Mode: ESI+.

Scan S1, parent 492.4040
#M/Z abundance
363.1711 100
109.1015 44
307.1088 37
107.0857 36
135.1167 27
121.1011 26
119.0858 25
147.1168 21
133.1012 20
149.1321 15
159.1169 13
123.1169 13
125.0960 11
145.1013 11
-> Fragments with one fitting formula: 159.1169 C12H15+, 149.1321 C11H17+, 147.1168 C11H15+, 145.1013 C11H13+, 135.1167 C10H15+, 133.1012 C10H13+, 125.0960 C8H13O+, 123.1169 C9H15+, 119.0858 C9H11+, 109.1015 C8H13+, 107.0857 C8H11+. tR 6.8 min.

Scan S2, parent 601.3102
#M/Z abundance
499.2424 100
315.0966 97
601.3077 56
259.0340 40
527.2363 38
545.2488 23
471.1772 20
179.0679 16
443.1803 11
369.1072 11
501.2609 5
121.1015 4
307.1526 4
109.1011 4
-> Not annotated. tR 6.9 min.

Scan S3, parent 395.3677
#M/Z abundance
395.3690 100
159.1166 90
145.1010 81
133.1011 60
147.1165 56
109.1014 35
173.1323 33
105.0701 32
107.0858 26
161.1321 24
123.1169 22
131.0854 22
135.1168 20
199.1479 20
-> Fragments with one fitting formula: 173.1323 C13H17+, 161.1321 C12H17+, 159.1166 C12H15+, 147.1165 C11H15+, 145.1010 C11H13+, 135.1168 C10H15+, 133.1011 C10H13+, 131.0854 C10H11+, 123.1169 C9H15+, 109.1014 C8H13+, 107.0858 C8H11+, 105.0701 C8H9+. tR 6.8 min.

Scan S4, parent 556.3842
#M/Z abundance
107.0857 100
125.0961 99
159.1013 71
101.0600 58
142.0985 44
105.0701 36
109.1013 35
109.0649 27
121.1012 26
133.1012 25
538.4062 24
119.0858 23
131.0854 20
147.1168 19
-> Fragments with one fitting formula: 159.1013 C8H15O3+, 147.1168 C11H15+, 133.1012 C10H13+, 131.0854 C10H11+, 125.0961 C8H13O+, 119.0858 C9H11+, 109.1013 C8H13+, 109.0649 C7H9O+, 107.0857 C8H11+, 105.0701 C8H9+, 101.0600 C5H9O2+. tR 6.5 min.

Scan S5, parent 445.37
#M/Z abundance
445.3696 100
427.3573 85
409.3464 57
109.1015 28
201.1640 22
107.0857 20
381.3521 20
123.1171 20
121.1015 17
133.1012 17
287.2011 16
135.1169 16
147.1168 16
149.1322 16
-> Fragments with one fitting formula: 149.1322 C11H17+, 147.1168 C11H15+, 135.1169 C10H15+, 133.1012 C10H13+, 123.1171 C9H15+, 109.1015 C8H13+, 107.0857 C8H11+. tR 6.5 min.

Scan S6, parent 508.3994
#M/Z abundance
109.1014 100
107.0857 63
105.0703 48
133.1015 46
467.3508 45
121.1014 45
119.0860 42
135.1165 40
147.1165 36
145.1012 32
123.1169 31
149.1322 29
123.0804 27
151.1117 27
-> Fragments with one fitting formula: 151.1117 C10H15O+, 149.1322 C11H17+, 147.1165 C11H15+, 145.1012 C11H13+, 135.1165 C10H15+, 133.1015 C10H13+, 123.1169 C9H15+, 123.0804 C8H11O+, 119.0860 C9H11+, 109.1014 C8H13+, 107.0857 C8H11+, 105.0703 C8H9+. tR 6.8 min.

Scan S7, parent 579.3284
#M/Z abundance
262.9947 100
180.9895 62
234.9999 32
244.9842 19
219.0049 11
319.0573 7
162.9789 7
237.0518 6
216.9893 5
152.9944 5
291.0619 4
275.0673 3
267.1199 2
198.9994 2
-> No confident match or formula. tR 6.8 min.

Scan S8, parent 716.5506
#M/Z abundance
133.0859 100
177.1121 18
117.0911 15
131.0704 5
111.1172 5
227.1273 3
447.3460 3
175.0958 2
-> Fragments with one fitting formula: 133.0859 C6H13O3+, 131.0704 C6H11O3+, 117.0911 C6H13O2+. Often a marker: 133.0859 (polyethylene glycol unit); isomers are possible. tR 6.5 min.

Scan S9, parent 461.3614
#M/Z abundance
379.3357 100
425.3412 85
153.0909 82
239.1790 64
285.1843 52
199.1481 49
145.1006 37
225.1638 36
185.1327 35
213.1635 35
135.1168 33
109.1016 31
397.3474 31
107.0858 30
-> Fragments with one fitting formula: 145.1006 C11H13+, 135.1168 C10H15+, 109.1016 C8H13+, 107.0858 C8H11+. tR 6.5 min.

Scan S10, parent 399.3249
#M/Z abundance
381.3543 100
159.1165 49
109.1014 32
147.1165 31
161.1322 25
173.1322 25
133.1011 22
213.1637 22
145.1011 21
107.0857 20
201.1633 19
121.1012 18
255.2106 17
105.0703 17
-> Fragments with one fitting formula: 173.1322 C13H17+, 161.1322 C12H17+, 159.1165 C12H15+, 147.1165 C11H15+, 145.1011 C11H13+, 133.1011 C10H13+, 109.1014 C8H13+, 107.0857 C8H11+, 105.0703 C8H9+. tR 6.8 min.

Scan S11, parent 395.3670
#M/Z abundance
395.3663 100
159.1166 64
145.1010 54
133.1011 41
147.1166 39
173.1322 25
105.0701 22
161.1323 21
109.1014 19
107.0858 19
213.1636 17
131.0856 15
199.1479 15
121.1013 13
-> Fragments with one fitting formula: 173.1322 C13H17+, 161.1323 C12H17+, 159.1166 C12H15+, 147.1166 C11H15+, 145.1010 C11H13+, 133.1011 C10H13+, 131.0856 C10H11+, 109.1014 C8H13+, 107.0858 C8H11+, 105.0701 C8H9+. tR 6.6 min.

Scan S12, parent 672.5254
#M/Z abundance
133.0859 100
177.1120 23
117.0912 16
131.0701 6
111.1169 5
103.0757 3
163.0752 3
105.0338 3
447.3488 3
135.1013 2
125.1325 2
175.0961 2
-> Fragments with one fitting formula: 133.0859 C6H13O3+, 131.0701 C6H11O3+, 117.0912 C6H13O2+. Often a marker: 133.0859 (polyethylene glycol unit); isomers are possible. tR 6.5 min.

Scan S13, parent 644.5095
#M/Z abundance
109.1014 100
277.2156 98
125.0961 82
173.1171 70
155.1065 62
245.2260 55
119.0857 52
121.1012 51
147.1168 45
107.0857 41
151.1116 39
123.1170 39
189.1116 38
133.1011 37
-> Fragments with one fitting formula: 173.1171 C9H17O3+, 155.1065 C9H15O2+, 151.1116 C10H15O+, 147.1168 C11H15+, 133.1011 C10H13+, 125.0961 C8H13O+, 123.1170 C9H15+, 119.0857 C9H11+, 109.1014 C8H13+, 107.0857 C8H11+. tR 6.8 min.

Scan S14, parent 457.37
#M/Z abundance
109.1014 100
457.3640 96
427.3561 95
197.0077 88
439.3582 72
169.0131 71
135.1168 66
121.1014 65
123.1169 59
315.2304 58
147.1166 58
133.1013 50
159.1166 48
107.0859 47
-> Fragments with one fitting formula: 159.1166 C12H15+, 147.1166 C11H15+, 135.1168 C10H15+, 133.1013 C10H13+, 123.1169 C9H15+, 109.1014 C8H13+, 107.0859 C8H11+. tR 6.8 min.

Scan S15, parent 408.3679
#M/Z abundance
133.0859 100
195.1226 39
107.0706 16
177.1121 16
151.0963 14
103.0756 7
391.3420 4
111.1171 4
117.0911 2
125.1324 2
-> Fragments with one fitting formula: 133.0859 C6H13O3+, 107.0706 C4H11O3+, 103.0756 C5H11O2+. Often a marker: 133.0859 (polyethylene glycol unit); isomers are possible. tR 6.6 min.

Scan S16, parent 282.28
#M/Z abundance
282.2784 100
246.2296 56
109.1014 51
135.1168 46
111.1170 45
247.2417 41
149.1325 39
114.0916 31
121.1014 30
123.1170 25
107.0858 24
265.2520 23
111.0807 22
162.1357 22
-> Fragments with one fitting formula: 123.1170 C9H15+, 114.0916 C6H12NO+, 111.1170 C8H15+, 111.0807 C7H11O+, 109.1014 C8H13+. tR 6.7 min.

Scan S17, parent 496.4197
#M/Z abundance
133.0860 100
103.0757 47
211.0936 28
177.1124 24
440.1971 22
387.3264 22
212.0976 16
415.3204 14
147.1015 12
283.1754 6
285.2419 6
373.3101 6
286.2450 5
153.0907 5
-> Fragments with one fitting formula: 147.1015 C7H15O3+, 133.0860 C6H13O3+, 103.0757 C5H11O2+. Often a marker: 133.0860 (polyethylene glycol unit); isomers are possible. tR 6.6 min.

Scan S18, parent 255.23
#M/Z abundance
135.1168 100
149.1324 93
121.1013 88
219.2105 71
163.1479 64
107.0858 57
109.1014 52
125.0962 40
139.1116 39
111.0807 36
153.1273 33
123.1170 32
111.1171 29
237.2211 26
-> Fragments with one fitting formula: 153.1273 C10H17O+, 139.1116 C9H15O+, 125.0962 C8H13O+. tR 6.7 min.

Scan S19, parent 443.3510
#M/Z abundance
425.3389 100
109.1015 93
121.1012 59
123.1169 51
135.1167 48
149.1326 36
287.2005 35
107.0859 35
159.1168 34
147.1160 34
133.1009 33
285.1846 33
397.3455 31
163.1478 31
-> Fragments with one fitting formula: 163.1478 C12H19+, 159.1168 C12H15+, 149.1326 C11H17+, 135.1167 C10H15+, 133.1009 C10H13+, 123.1169 C9H15+, 109.1015 C8H13+, 107.0859 C8H11+. tR 6.7 min.

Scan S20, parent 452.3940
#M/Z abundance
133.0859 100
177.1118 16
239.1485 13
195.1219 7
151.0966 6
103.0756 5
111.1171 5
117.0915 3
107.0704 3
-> Fragments with one fitting formula: 151.0966 C6H15O4+, 133.0859 C6H13O3+, 103.0756 C5H11O2+. Often a marker: 133.0859 (polyethylene glycol unit); isomers are possible. tR 6.6 min.

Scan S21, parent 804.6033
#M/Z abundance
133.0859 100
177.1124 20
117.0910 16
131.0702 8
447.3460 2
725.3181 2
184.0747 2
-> Fragments with one fitting formula: 133.0859 C6H13O3+, 131.0702 C6H11O3+, 117.0910 C6H13O2+. Often a marker: 133.0859 (polyethylene glycol unit); isomers are possible. tR 6.5 min.

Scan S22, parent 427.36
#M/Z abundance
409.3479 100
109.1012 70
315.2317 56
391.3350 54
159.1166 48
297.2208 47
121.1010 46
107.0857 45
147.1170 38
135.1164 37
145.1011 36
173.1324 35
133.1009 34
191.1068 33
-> Fragments with one fitting formula: 173.1324 C13H17+, 159.1166 C12H15+, 147.1170 C11H15+, 145.1011 C11H13+, 135.1164 C10H15+, 133.1009 C10H13+, 109.1012 C8H13+, 107.0857 C8H11+. tR 6.8 min.

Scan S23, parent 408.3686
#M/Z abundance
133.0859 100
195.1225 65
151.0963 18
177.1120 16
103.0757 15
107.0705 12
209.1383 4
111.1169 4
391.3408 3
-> Fragments with one fitting formula: 133.0859 C6H13O3+, 107.0705 C4H11O3+, 103.0757 C5H11O2+. Often a marker: 133.0859 (polyethylene glycol unit); isomers are possible. tR 6.5 min.

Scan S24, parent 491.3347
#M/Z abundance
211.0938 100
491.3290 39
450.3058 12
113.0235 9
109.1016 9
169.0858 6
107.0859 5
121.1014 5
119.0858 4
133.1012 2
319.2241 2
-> Fragments with one fitting formula: 113.0235 C5H5O3+, 109.1016 C8H13+. tR 6.5 min.

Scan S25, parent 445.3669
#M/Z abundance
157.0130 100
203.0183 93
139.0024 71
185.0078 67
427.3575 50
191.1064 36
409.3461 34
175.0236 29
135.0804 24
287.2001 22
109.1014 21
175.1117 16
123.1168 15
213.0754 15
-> Fragments with one fitting formula: 135.0804 C9H11O+, 123.1168 C9H15+, 109.1014 C8H13+. tR 6.8 min.

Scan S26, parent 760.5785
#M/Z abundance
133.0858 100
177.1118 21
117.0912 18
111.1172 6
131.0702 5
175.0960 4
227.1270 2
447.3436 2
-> Fragments with one fitting formula: 133.0858 C6H13O3+, 131.0702 C6H11O3+, 117.0912 C6H13O2+, 111.1172 C8H15+. Often a marker: 133.0858 (polyethylene glycol unit); isomers are possible. tR 6.5 min.

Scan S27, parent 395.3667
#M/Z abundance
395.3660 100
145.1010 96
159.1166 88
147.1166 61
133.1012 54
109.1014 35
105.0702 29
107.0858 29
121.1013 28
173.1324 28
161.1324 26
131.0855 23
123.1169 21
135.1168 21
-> Fragments with one fitting formula: 173.1324 C13H17+, 161.1324 C12H17+, 159.1166 C12H15+, 147.1166 C11H15+, 145.1010 C11H13+, 135.1168 C10H15+, 133.1012 C10H13+, 131.0855 C10H11+, 123.1169 C9H15+, 109.1014 C8H13+, 107.0858 C8H11+, 105.0702 C8H9+. tR 6.5 min.

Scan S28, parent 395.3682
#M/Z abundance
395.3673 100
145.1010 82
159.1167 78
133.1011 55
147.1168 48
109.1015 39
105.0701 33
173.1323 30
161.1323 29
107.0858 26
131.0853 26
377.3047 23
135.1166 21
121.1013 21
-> Fragments with one fitting formula: 173.1323 C13H17+, 161.1323 C12H17+, 159.1167 C12H15+, 147.1168 C11H15+, 145.1010 C11H13+, 135.1166 C10H15+, 133.1011 C10H13+, 131.0853 C10H11+, 109.1015 C8H13+, 107.0858 C8H11+, 105.0701 C8H9+. tR 6.7 min.

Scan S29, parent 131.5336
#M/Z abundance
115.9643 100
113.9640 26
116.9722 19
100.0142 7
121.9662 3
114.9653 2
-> Reads as inorganic or metal-containing ion. Estimated probability 0.80. tR 6.9 min.

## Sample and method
Listed for the study as a whole: Homo sapiens, Felis catus
Mass spectrometer: qExactive
Run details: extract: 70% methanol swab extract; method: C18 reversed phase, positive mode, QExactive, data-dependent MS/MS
Data set: Fermentation Festival Samples GNPS
MassIVE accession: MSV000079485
